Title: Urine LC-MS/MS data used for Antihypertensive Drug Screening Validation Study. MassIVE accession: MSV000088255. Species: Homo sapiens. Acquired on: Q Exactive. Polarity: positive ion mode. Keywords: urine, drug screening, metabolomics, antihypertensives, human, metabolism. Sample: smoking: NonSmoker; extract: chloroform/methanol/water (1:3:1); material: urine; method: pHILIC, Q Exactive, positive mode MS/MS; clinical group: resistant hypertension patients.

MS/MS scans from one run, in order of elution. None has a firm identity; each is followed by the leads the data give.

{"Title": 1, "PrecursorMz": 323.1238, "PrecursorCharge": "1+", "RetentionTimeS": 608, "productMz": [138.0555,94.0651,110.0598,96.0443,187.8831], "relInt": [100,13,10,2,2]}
Fragments with one fitting formula: 138.0555 C7H8NO2+, 110.0598 C6H8NO+, 94.0651 C6H8N+.

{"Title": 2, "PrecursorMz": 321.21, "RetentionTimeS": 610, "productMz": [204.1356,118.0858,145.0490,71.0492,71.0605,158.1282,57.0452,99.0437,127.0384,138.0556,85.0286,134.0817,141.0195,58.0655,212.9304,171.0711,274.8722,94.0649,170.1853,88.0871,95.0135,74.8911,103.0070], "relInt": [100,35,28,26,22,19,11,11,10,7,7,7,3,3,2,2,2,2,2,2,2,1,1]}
Fragments with one fitting formula: 118.0858 C5H12NO2+, 99.0437 C5H7O2+, 85.0286 C4H5O2+, 71.0605 C3H7N2+, 71.0492 C4H7O+, 57.0452 C2H5N2+.

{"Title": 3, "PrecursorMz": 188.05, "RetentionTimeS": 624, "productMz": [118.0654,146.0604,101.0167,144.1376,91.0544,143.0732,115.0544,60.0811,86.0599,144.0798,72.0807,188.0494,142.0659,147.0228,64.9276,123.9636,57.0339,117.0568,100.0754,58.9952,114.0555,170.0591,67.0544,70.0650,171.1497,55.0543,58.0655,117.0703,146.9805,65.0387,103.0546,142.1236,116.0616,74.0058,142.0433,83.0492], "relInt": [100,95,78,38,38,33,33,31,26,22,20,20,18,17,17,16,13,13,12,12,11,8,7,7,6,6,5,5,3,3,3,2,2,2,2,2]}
Fragments with one fitting formula: 114.0555 C5H8NO2+, 100.0754 C5H10NO+, 86.0599 C4H8NO+, 72.0807 C4H10N+, 70.0650 C4H8N+, 67.0544 C5H7+, 58.0655 C3H8N+, 57.0339 C3H5O+, 55.0543 C4H7+.

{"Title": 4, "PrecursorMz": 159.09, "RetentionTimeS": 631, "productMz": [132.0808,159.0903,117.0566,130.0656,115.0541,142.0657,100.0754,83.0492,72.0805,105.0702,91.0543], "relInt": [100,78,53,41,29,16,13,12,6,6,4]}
Fragments with one fitting formula: 132.0808 C9H10N+, 115.0541 C9H7+, 105.0702 C8H9+, 100.0754 C5H10NO+, 83.0492 C5H7O+.

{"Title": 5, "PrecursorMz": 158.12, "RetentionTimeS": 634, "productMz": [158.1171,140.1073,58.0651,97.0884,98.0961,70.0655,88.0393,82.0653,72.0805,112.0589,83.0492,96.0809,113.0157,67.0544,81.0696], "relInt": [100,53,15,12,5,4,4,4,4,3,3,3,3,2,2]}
No annotation.

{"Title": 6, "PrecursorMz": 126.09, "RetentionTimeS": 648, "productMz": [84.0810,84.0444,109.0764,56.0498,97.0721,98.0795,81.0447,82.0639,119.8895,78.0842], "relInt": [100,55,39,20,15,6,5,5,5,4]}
Fragments with one fitting formula: 84.0810 C5H10N+, 84.0444 C4H6NO+, 56.0498 C3H6N+. Often a marker: 84.0810 (lysine or pipecolate immonium), 84.0444 (glutamate or glutamine fragment); isomers are possible.

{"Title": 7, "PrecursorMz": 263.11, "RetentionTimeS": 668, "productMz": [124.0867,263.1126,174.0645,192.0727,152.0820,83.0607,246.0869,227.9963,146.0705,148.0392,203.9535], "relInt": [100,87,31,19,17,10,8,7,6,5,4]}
Fragments with one fitting formula: 152.0820 C7H10N3O+, 124.0867 C6H10N3+, 83.0607 C4H7N2+.

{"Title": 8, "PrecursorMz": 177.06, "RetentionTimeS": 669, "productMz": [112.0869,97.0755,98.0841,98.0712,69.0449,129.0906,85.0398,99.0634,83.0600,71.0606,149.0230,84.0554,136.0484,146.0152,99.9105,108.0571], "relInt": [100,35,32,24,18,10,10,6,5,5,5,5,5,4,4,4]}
No confident match or formula.

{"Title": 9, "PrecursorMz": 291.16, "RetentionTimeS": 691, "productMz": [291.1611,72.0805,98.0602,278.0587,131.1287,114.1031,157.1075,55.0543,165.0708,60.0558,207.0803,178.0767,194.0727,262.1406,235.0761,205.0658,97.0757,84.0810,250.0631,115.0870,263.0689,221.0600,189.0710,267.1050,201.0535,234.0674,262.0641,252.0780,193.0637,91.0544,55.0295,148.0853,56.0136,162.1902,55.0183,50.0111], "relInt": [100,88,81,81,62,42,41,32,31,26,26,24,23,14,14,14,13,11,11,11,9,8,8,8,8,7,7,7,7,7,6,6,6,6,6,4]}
Fragments with one fitting formula: 131.1287 C5H15N4+, 115.0870 C5H11N2O+, 114.1031 C5H12N3+, 98.0602 C5H8NO+, 97.0757 C5H9N2+, 91.0544 C7H7+, 84.0810 C5H10N+, 72.0805 C4H10N+, 56.0136 C2H2NO+, 55.0543 C4H7+, 55.0295 C2H3N2+, 55.0183 C3H3O+.

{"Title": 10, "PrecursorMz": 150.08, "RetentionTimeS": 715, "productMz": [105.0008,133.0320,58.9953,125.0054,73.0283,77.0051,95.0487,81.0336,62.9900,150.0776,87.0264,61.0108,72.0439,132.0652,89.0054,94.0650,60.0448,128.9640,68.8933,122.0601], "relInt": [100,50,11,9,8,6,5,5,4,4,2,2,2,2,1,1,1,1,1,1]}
Fragments with one fitting formula: 95.0487 C6H7O+.

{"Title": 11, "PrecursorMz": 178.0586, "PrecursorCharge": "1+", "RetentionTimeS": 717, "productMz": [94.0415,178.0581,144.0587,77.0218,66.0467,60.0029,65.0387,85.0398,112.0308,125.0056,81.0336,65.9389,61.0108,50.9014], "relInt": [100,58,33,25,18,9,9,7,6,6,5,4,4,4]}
Fragments with one fitting formula: 85.0398 C3H5N2O+.

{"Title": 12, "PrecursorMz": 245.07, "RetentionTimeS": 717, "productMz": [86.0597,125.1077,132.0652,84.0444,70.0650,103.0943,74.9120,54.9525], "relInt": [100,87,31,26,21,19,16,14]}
Fragments with one fitting formula: 132.0652 C5H10NO3+, 125.1077 C7H13N2+, 86.0597 C4H8NO+, 84.0444 C4H6NO+, 70.0650 C4H8N+. Often a marker: 84.0444 (glutamate or glutamine fragment), 70.0650 (proline immonium); isomers are possible.

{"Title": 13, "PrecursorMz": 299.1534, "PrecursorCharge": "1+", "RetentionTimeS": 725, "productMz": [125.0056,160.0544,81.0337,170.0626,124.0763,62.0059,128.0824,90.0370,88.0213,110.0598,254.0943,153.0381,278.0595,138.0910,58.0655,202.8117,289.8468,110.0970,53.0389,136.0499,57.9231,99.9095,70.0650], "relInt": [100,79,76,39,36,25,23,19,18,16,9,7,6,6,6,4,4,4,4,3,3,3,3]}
Fragments with one fitting formula: 138.0910 C8H12NO+, 128.0824 C5H10N3O+, 124.0763 C7H10NO+, 110.0598 C6H8NO+, 81.0337 C5H5O+, 58.0655 C3H8N+.

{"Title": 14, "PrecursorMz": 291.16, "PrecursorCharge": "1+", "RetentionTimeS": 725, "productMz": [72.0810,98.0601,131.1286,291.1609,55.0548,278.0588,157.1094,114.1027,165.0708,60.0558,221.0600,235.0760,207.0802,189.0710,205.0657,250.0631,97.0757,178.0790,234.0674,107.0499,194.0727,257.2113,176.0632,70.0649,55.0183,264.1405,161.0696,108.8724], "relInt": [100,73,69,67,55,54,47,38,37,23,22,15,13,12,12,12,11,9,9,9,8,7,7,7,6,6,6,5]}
Fragments with one fitting formula: 114.1027 C5H12N3+, 98.0601 C5H8NO+, 97.0757 C5H9N2+, 72.0810 C4H10N+, 70.0649 C4H8N+, 55.0548 C4H7+, 55.0183 C3H3O+.

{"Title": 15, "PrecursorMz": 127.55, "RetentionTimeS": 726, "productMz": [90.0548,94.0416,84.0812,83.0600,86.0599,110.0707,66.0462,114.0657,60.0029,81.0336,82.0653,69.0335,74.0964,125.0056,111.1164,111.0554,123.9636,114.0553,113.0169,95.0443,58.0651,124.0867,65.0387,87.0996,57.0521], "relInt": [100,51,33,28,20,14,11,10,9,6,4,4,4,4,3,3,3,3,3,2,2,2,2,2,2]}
Unknown.
